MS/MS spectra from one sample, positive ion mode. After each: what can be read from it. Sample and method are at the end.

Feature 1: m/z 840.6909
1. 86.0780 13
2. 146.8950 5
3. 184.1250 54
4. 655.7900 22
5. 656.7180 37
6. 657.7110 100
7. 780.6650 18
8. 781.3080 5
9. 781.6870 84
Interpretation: Ion formula probably C46H96N3NaO6P+. This ion alone may not settle the call. tR 32.7 min.

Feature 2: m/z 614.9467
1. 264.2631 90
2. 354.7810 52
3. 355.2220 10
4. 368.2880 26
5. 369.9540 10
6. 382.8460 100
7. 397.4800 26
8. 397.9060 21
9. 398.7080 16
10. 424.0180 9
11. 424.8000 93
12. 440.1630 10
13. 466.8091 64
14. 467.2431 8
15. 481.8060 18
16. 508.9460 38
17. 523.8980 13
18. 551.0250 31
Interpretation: Likely inorganic or metal-containing ion. tR 32.7 min.

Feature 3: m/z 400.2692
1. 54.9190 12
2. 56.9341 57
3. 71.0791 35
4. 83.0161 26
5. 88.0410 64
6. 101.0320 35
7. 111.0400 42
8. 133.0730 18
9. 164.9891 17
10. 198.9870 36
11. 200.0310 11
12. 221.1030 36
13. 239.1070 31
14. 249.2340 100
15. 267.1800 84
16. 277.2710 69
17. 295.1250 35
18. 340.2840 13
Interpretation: Ion formula probably C21H38NO6+. Some main peaks are unassigned, so the spectrum may be mixed. tR 32.7 min.

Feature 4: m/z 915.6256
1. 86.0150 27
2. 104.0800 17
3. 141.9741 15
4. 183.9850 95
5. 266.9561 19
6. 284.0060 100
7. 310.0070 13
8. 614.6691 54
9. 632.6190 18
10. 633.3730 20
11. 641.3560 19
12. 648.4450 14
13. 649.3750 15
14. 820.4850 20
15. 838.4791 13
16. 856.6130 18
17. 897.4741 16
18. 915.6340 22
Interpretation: Ion formula probably C52H93KO8P+. This ion alone may not settle the call. tR 32.7 min.

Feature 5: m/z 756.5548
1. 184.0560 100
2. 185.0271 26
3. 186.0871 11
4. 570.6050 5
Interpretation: Ion formula probably C42H79NO8P+. This scan alone may not settle the call. tR 32.7 min.

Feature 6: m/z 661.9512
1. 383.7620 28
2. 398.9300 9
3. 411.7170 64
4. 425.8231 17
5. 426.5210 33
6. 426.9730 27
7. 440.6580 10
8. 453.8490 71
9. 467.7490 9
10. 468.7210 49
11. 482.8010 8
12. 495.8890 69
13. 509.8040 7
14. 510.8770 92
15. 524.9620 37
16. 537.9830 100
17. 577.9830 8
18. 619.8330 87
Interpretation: Likely inorganic or metal-containing ion. tR 32.7 min.

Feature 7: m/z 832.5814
1. 86.0171 11
2. 146.9300 9
3. 184.0600 100 [C8H10NO4+]
4. 299.0550 4
5. 355.0601 11
6. 627.4351 4 [C35H64O7P+]
7. 649.5610 55
8. 773.5671 16 [C46H80NO6P+•]
Interpretation: Likely formula C48H82NO8P ([M+H]+, ion C48H83NO8P+). This scan alone may not settle the call. tR 32.7 min.

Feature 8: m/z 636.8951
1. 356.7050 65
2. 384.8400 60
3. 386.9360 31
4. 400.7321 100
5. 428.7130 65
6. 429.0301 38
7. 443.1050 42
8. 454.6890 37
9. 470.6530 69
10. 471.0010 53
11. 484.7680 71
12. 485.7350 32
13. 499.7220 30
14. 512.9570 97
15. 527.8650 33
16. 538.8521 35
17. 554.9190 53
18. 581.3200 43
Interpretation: Likely inorganic or metal-containing ion. tR 32.7 min.

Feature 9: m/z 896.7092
1. 86.0771 8
2. 104.0880 3
3. 184.0750 100 [C12H10NO+]
4. 184.9080 29
5. 185.9530 9
6. 266.8791 5
7. 283.9781 19
8. 284.9900 5
9. 715.7120 3
10. 803.4720 6
11. 839.5120 3
12. 880.6310 11
Interpretation: Probably PC 44:3, C52H98NO8P, as [M+H]+. tR 32.7 min.

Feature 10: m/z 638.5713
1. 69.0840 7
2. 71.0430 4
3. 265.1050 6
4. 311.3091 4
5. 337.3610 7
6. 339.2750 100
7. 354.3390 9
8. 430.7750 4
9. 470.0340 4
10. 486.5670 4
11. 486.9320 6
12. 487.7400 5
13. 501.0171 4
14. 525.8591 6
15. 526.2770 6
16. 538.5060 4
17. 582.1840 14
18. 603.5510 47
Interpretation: Ion formula probably C39H76NO5+. tR 32.7 min.

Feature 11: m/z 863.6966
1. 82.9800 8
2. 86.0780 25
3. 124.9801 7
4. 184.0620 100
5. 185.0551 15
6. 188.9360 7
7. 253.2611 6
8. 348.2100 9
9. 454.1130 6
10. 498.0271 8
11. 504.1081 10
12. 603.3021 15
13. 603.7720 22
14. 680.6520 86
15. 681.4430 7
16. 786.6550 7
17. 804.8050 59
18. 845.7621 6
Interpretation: The ion is C49H97N2NaO6P+. This scan alone may not settle the call. tR 32.7 min.

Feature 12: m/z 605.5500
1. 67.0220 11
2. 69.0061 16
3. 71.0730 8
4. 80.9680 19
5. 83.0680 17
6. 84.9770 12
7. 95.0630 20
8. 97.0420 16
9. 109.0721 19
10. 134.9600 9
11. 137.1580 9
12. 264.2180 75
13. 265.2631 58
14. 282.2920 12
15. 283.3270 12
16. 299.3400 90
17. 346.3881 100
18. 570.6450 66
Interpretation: The ion is C39H73O4+. This scan alone may not settle the call. Some main peaks are unassigned, so the spectrum may be mixed. tR 32.7 min.

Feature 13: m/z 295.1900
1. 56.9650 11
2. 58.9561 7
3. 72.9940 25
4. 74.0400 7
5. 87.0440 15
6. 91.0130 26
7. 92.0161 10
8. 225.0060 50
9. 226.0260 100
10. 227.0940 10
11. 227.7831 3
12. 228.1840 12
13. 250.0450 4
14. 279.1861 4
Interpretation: Likely siloxane background ion. This scan alone may not settle the call. tR 32.8 min.

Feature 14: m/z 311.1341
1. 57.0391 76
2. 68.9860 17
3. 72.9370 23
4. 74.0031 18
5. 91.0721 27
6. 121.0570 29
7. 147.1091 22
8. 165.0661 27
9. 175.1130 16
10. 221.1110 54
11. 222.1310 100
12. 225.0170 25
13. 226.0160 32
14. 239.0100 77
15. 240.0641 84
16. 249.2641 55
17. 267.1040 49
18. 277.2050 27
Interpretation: Likely siloxane background ion. This scan alone may not settle the call. tR 32.8 min.

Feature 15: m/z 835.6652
1. 86.0490 7
2. 184.0840 100 [C8H12N2O3+•]
3. 185.0871 14
4. 652.7030 22
5. 776.6951 9
Interpretation: Likely formula C47H93N2O6P ([M+Na]+, ion C47H93N2NaO6P+). This scan alone may not settle the call. tR 32.8 min.

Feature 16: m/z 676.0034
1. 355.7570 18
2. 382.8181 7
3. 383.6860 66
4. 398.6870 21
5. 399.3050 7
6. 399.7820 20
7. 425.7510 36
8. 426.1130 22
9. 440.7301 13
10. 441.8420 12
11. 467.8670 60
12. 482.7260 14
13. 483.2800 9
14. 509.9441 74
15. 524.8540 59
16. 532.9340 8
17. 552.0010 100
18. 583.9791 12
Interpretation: Likely inorganic or metal-containing ion. tR 32.8 min.

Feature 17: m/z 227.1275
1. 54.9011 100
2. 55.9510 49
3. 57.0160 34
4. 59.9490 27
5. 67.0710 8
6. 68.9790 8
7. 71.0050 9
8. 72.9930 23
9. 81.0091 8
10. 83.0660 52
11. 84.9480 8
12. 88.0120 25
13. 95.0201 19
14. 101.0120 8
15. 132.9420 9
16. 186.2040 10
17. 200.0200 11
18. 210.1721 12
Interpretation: The ion is C12H19O4+. This scan alone may not settle the call. Some main peaks are unassigned, so the spectrum may be mixed. tR 32.8 min.

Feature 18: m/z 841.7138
1. 86.1071 6
2. 104.1131 3
3. 124.9520 3
4. 184.0280 100 [C8H9O3P+•]
5. 185.0161 15
6. 186.0441 3
7. 614.6801 4
8. 632.7390 4
9. 633.4640 13
Interpretation: Probably SM 44:2;O2, C49H97N2O6P, as [M+H]+. This scan alone may not settle the call. tR 32.8 min.

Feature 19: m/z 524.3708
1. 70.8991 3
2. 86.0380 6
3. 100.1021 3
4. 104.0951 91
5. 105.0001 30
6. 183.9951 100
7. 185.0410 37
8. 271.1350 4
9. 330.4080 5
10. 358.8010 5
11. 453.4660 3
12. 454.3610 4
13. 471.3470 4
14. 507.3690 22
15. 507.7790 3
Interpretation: Ion formula probably C26H55NO7P+. Some main peaks are unassigned, so the spectrum may be mixed. tR 32.8 min.

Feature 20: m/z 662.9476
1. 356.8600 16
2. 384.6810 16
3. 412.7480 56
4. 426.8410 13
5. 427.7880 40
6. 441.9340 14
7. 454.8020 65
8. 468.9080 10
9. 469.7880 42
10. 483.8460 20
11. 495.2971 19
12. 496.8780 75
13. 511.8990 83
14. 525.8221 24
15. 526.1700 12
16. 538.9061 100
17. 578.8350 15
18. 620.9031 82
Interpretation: Likely inorganic or metal-containing ion. tR 32.8 min.

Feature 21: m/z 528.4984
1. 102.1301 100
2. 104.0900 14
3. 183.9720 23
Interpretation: Ion formula probably C32H66NO4+. This scan alone may not settle the call. Some main peaks are unassigned, so the spectrum may be mixed. tR 32.8 min.

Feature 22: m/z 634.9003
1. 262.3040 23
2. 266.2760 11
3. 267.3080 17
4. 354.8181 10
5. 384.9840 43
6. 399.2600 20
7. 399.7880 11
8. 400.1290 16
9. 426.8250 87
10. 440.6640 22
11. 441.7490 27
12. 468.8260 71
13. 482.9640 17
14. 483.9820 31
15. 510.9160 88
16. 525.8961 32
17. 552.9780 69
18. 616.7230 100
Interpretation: Likely inorganic or metal-containing ion. tR 32.8 min.

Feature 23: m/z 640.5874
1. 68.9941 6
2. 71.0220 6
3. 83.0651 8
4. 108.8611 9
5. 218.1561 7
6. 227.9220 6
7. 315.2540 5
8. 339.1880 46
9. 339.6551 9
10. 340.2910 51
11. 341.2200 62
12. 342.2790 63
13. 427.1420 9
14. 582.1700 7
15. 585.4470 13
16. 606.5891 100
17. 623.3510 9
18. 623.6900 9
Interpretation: Ion formula probably C39H78NO5+. Some main peaks are unassigned, so the spectrum may be mixed. tR 32.8 min.

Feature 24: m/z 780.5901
1. 86.0500 10
2. 146.9211 17
3. 184.0480 100
4. 184.9970 13
5. 264.2600 4
6. 576.5190 5
7. 597.5391 5 [C44H69+ (CH14NO7P lost)]
8. 598.5810 34
9. 657.6650 12
10. 722.5281 20
Interpretation: Ion formula probably C45H83NO7P+. tR 32.8 min.

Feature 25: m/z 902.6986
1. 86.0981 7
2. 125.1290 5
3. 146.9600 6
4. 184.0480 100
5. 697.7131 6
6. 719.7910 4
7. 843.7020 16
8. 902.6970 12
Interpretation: Probably PC O-44:4, C52H98NO7P, as [M+Na]+. This ion alone may not settle the call. tR 32.8 min.

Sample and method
Species: Homo sapiens
Acquired on: Orbitrap Eclipse
Study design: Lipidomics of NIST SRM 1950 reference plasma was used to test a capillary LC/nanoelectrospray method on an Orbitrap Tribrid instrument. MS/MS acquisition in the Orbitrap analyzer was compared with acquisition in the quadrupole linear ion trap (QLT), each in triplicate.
Method: MS/MS in quadrupole linear ion trap
Material: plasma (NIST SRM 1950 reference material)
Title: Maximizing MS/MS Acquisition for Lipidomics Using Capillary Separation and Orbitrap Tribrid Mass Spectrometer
Tags: lipidomics, nanoLC, tribrid instrument
Repository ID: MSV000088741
